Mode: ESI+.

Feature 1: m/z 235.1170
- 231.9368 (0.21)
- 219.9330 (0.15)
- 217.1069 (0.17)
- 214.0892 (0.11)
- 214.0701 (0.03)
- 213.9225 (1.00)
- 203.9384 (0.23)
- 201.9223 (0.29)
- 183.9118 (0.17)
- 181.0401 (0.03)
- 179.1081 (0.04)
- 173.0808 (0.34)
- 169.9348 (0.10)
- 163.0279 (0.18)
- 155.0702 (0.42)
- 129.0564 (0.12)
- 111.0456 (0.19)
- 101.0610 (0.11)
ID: C10H19O6+; most likely C10H18O6 as [M+H]+. No structure assigned. Some main peaks are unassigned, so the spectrum may be mixed. Observed at 62 s.

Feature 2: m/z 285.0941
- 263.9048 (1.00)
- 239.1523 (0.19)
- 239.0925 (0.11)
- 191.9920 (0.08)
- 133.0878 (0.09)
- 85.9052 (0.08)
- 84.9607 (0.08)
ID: Best ion formula, uncertain: C11H18NaO7+. This ion alone may not settle the call. Observed at 62 s.

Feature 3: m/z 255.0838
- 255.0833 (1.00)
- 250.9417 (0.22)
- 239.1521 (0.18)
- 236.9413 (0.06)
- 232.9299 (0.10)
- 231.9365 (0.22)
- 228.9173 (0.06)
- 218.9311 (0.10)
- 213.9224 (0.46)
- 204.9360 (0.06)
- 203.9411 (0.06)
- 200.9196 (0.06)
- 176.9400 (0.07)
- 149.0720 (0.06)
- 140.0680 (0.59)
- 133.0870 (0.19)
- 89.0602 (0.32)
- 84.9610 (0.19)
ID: By mass alone: 89.0602 C4H9O2+. No confident formula. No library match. Observed at 63 s.

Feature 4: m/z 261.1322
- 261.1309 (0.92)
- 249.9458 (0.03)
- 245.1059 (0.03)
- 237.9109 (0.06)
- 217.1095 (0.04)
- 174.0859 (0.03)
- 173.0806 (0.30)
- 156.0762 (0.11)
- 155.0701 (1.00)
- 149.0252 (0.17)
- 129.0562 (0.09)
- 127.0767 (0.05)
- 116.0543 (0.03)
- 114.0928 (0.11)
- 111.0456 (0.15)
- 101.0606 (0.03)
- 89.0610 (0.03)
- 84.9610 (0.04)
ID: Probably not a sample metabolite as such: magnesium adduct ion, MgC12H19N3O2+. Observed at 67 s.

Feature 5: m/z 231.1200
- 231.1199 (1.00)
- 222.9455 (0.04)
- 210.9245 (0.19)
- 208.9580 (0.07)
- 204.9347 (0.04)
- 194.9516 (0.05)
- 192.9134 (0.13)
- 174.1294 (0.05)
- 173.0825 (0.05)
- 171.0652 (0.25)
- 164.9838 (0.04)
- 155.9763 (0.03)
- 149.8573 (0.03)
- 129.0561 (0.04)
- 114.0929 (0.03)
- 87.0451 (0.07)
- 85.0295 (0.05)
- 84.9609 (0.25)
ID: Best ion formula, uncertain: C9H20NaO5+. A better scan would help confirm this. Observed at 67 s.

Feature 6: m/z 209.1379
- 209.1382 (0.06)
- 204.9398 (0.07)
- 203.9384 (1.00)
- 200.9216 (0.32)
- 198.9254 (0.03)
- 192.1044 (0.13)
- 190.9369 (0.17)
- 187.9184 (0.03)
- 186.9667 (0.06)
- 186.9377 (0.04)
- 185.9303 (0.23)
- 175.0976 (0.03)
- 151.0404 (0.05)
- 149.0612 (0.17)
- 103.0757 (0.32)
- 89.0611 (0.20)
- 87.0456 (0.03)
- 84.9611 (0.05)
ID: Composition C9H21O5+; not identified further. Some main peaks are unassigned, so the spectrum may be mixed. Observed at 70 s.

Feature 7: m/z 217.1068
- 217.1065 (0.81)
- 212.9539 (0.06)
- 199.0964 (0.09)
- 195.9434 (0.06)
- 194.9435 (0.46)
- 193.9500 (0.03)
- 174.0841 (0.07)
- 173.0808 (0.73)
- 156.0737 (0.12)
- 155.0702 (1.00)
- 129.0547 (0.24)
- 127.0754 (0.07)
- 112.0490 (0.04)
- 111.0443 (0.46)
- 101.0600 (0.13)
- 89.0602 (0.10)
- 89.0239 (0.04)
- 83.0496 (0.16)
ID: Best ion formula, uncertain: C10H17O5+. Observed at 71 s.
Assigned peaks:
  83.0496 = C5H7O+
  89.0239 = C3H5O3+
  89.0602 = C4H9O2+
  101.0600 = C5H9O2+
  111.0443 = C6H7O2+
  127.0754 = C7H11O2+
  129.0547 = C6H9O3+
  155.0702 = C8H11O3+
  173.0808 = C8H13O4+
  199.0964 = C10H15O4+
  217.1065 = precursor

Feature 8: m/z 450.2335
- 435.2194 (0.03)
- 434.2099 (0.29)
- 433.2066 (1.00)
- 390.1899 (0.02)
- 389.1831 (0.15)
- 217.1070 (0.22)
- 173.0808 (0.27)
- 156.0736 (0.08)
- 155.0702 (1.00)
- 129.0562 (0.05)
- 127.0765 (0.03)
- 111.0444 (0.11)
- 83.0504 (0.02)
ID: Likely 1,4,7,14,17,20-hexaoxacyclohexacosane-8,13,21,26-tetrone, O=C1CCCCC(=O)OCCOCCOC(=O)CCCCC(=O)OCCOCCO1 (C20H32O10, [M+NH4]+). Class: Carboxylic acids and derivatives. Observed at 72 s.
Assigned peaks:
  111.0444 = C6H7O2+
  129.0562 = C6H9O3+
  155.0702 = C8H11O3+
  173.0808 = C8H13O4+
  217.1070 = C10H17O5+
  389.1831 = C18H29O9+
  433.2066 = C20H33O10+
Chance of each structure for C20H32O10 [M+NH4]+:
  74% 1,4,7,14,17,20-hexaoxacyclohexacosane-8,13,21,26-tetrone, O=C1CCCCC(=O)OCCOCCOC(=O)CCCCC(=O)OCCOCCO1
  26% something else

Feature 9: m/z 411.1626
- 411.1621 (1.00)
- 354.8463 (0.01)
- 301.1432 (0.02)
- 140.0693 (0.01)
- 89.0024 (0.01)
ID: Tentatively 1,4,7,14,17-pentaoxacyclotricosane-8,13,18,23-tetrone, O=C1CCCCC(=O)OCCOC(=O)CCCCC(=O)OCCOCCO1 (C18H28O9, [M+Na]+). Class: Carboxylic acids and derivatives. This ion alone may not settle the call. Observed at 72 s.
Assigned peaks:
  301.1432 = C16H22NaO4+
  411.1621 = precursor

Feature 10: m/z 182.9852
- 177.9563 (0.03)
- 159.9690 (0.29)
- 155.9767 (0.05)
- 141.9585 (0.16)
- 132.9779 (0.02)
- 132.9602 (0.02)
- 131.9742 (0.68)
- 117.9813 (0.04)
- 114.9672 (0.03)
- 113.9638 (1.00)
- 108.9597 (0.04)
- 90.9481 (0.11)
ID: Reads as inorganic or metal-containing ion. Observed at 75 s.

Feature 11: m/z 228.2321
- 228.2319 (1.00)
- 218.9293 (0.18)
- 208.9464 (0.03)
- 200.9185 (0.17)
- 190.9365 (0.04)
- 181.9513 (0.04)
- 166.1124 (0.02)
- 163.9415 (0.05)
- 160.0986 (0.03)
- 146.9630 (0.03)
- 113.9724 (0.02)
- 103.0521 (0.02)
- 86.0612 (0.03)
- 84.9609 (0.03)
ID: Reads as inorganic or metal-containing ion. Observed at 77 s.

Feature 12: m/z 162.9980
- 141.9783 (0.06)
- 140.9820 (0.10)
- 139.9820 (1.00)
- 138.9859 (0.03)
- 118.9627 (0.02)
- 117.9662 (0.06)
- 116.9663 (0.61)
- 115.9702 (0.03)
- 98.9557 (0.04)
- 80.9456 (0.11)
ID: Reads as inorganic or metal-containing ion. Observed at 80 s.

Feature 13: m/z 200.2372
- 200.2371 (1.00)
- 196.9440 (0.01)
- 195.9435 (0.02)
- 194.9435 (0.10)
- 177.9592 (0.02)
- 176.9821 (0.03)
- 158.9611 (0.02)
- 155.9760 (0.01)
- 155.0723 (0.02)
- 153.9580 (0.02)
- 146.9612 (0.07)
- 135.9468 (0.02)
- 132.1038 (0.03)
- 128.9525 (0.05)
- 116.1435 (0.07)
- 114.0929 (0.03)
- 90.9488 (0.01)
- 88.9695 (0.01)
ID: Best ion formula, uncertain: C13H30N+. A better scan would help confirm this. Observed at 82 s.

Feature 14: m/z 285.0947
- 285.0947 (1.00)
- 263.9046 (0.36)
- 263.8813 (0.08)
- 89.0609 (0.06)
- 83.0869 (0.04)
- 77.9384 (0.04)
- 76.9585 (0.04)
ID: Best ion formula, uncertain: C11H18NaO7+. This ion alone may not settle the call. Observed at 82 s.

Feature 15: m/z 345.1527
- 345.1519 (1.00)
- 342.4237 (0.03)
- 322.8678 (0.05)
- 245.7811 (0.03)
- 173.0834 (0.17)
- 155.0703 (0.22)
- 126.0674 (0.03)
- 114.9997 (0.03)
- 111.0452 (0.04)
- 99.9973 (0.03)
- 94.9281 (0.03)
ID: Best ion formula, uncertain: C14H26NaO8+. This ion alone may not settle the call. Observed at 83 s.

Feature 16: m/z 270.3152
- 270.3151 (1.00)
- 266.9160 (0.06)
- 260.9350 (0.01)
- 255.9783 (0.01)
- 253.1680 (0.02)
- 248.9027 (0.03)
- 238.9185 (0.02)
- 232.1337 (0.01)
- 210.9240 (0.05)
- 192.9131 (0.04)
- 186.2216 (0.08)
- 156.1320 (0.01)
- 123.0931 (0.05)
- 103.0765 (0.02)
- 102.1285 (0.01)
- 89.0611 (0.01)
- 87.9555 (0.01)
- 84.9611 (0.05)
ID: Best ion formula, uncertain: C18H40N+. A better scan would help confirm this. Observed at 85 s.

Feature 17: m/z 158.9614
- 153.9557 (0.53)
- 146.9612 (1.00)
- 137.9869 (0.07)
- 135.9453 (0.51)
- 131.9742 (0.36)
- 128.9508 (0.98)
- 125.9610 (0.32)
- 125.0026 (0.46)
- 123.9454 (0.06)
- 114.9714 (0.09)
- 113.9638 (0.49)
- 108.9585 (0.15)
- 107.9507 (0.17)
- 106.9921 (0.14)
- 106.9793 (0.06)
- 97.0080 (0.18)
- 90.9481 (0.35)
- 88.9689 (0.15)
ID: Reads as inorganic or metal-containing ion. Observed at 87 s.

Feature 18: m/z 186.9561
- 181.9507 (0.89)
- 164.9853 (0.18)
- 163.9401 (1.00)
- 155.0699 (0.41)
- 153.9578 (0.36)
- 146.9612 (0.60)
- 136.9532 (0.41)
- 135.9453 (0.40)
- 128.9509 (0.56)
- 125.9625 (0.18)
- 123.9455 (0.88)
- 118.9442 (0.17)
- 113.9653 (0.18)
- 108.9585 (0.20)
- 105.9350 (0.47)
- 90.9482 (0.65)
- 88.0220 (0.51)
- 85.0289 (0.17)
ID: Reads as inorganic or metal-containing ion. Observed at 87 s.

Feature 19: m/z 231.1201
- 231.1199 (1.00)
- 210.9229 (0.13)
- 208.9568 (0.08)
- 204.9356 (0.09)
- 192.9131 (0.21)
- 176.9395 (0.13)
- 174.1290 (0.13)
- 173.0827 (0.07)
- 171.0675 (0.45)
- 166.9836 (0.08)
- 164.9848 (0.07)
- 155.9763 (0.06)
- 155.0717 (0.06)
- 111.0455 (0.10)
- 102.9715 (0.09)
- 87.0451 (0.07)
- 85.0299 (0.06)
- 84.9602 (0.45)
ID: Best ion formula, uncertain: C9H20NaO5+. A better scan would help confirm this. Some main peaks are unassigned, so the spectrum may be mixed. Observed at 88 s.

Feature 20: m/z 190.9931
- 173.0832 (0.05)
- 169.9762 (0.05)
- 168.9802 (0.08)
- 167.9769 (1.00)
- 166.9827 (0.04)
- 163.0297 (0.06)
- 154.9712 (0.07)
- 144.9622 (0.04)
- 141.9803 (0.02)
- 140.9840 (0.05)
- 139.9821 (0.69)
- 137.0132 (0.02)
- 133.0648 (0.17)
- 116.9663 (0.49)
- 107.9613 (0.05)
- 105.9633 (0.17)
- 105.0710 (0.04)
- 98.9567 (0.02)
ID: Reads as inorganic or metal-containing ion. Observed at 95 s.

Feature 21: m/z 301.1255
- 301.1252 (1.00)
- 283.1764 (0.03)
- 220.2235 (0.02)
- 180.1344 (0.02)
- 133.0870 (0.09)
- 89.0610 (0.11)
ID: Best ion formula, uncertain: C13H18N4NaO3+. This ion alone may not settle the call. Observed at 95 s.

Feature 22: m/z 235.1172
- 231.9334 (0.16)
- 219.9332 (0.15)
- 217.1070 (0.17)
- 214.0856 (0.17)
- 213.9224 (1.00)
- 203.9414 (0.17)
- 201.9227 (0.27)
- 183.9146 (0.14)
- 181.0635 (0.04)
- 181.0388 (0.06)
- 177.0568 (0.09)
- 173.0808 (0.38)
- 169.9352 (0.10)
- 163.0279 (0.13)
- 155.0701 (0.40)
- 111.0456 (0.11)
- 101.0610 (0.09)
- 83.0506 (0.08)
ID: C10H19O6+; most likely C10H18O6 as [M+H]+. No structure assigned. Some main peaks are unassigned, so the spectrum may be mixed. Observed at 95 s.

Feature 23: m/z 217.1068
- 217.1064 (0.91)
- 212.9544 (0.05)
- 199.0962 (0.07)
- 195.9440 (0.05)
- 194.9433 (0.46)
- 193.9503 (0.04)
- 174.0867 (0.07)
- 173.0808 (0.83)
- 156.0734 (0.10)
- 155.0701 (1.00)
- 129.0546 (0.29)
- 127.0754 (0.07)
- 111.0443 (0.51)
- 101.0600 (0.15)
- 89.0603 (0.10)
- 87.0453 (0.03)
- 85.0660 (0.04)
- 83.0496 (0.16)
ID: Best ion formula, uncertain: C10H17O5+. Observed at 97 s.
Assigned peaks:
  83.0496 = C5H7O+
  85.0660 = C5H9O+
  89.0603 = C4H9O2+
  101.0600 = C5H9O2+
  111.0443 = C6H7O2+
  127.0754 = C7H11O2+
  129.0546 = C6H9O3+
  155.0701 = C8H11O3+
  173.0808 = C8H13O4+
  199.0962 = C10H15O4+
  217.1064 = precursor

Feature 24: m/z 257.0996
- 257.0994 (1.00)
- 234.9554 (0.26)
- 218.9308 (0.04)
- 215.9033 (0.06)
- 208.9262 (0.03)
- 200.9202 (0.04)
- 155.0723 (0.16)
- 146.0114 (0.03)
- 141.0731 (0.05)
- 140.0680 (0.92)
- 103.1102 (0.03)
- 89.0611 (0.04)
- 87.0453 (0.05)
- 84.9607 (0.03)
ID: Composition C10H18NaO6+; not identified further. This ion alone may not settle the call. Observed at 97 s.

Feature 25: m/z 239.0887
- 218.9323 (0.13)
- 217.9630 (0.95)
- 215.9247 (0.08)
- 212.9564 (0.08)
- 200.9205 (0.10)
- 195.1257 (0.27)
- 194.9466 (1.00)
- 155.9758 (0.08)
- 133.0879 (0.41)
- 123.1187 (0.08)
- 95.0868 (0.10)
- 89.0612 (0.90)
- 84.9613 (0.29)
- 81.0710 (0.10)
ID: By mass alone: 123.1187 C9H15+, 95.0868 C7H11+, 89.0612 C4H9O2+, 81.0710 C6H9+. No confident formula. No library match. Observed at 98 s.

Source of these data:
Instrument: Q Exactive
Study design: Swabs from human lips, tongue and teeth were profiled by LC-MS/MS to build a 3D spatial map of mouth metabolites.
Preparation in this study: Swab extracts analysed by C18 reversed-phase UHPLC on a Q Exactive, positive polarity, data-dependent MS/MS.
Run type: standard
Method: C18 RP-UHPLC, Q Exactive, positive mode
Study: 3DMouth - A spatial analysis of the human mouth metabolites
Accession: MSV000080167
